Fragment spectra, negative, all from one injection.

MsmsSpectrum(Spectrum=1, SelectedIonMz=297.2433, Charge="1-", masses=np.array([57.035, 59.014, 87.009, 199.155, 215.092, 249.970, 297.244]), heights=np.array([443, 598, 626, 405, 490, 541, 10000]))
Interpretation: Ion formula probably C18H33O3-. It comes off at 367 s. Collision energy 30.

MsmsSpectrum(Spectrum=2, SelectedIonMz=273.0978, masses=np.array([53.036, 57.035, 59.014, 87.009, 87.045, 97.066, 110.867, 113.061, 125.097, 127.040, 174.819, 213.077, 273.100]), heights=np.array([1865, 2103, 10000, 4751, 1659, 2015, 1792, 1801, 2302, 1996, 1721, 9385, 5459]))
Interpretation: Candidate ion formulas, none certain: C12H17O7- (74% of fragment height). If right, neutral C12H18O7, [M-H]-. Mass differences fit C2H4O2 to 213.077. The spectrum may be mixed. It comes off at 421 s. Collision energy 30.

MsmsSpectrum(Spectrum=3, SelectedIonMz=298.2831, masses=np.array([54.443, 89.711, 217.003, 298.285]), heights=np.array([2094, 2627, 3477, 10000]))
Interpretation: Ion formula probably C19H37O2-. The selected precursor is its M+1 isotope peak. The spectrum may be mixed. It comes off at 403 s. Collision energy 30.

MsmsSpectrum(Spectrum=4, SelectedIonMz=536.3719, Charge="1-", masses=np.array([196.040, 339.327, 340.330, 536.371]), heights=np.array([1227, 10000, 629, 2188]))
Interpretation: Tentatively the lipid LPE 22:0 (C27H56NO7P, [M-H]-). It comes off at 390 s. Collision energy 30.

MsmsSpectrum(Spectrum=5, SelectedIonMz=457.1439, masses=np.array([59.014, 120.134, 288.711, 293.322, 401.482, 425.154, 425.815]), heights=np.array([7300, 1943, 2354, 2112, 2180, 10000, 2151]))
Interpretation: Candidate ion formulas, none certain: C31H21O4- (44% of fragment height). It comes off at 378 s. Collision energy 30.

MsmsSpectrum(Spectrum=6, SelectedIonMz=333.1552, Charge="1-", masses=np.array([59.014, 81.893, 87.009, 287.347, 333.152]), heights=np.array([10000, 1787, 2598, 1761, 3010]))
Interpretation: Ion formula probably C15H25O8-. It comes off at 442 s. Collision energy 30.

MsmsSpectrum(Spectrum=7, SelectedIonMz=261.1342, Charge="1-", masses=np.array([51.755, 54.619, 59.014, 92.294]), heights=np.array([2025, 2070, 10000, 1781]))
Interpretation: Likely formula C12H22O6 ([M-H]-, ion C12H21O6-). This scan alone may not settle the call. The spectrum may be mixed. It comes off at 383 s. Collision energy 30.

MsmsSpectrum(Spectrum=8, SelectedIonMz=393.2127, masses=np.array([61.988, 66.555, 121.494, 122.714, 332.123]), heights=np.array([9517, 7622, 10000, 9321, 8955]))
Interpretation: The ion is C18H33O9-. Another ion of the same compound would help confirm this. Much of the strong signal is not assigned to this ion. It comes off at 379 s. Collision energy 30.

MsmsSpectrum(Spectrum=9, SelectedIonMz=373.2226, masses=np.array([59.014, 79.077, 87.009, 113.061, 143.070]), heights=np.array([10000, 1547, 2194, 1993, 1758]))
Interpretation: Ion formula probably C19H33O7-. The spectrum may be mixed. It comes off at 441 s. Collision energy 30.

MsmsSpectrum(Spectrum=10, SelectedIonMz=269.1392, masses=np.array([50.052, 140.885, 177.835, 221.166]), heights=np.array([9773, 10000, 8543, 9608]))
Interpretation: The ion is C14H21O5-. This scan alone may not settle the call. The spectrum may be mixed. It comes off at 465 s. Collision energy 30.

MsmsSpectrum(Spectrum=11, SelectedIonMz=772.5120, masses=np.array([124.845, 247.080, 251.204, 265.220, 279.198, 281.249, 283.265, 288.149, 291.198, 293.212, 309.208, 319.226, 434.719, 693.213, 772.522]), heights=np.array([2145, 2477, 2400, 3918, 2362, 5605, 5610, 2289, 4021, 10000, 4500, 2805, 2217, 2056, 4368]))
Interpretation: Likely the lipid PE 36:3;O2 (C41H76NO10P, [M-H]-). It comes off at 403 s. Collision energy 30.

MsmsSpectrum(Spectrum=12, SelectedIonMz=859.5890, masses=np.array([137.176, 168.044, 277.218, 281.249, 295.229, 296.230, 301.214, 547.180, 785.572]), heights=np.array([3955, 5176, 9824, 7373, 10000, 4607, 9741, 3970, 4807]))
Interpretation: Tentatively the lipid PC 36:3;O (C44H82NO9P, [M+CH3COO]-). The selected precursor is its M+1 isotope peak. It comes off at 440 s. Collision energy 30.

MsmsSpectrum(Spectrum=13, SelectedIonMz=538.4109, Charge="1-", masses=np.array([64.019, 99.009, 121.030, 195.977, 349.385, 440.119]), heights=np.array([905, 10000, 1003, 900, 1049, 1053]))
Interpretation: Candidate ion formulas, none certain: C31H56NO6- (52% of fragment height). It comes off at 410 s. Collision energy 30.

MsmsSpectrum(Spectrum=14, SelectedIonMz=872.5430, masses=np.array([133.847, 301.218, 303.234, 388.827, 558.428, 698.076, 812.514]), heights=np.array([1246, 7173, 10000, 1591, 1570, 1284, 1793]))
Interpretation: Tentatively the lipid PC 40:9 (C48H78NO8P, [M+HCOO]-). It comes off at 459 s. Collision energy 30.

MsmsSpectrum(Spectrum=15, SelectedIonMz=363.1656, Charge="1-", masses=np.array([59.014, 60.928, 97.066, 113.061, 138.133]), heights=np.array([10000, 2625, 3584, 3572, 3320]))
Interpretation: Ion formula probably C16H27O9-. The spectrum may be mixed. It comes off at 459 s. Collision energy 30.

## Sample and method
Species: Caenorhabditis elegans
MS platform: Thermo Orbitrap ID-X Tribrid
Sample metadata: method: negative mode lipidomics, C18; medium: NGM plates with OP50, 51 mM NaCl; time: day 1 adult; material: whole worms (day 1 adults); genotype: osm-8(dr170) ptr-23(dr180) double mutant; sample source: C.Elegans tissue
Title: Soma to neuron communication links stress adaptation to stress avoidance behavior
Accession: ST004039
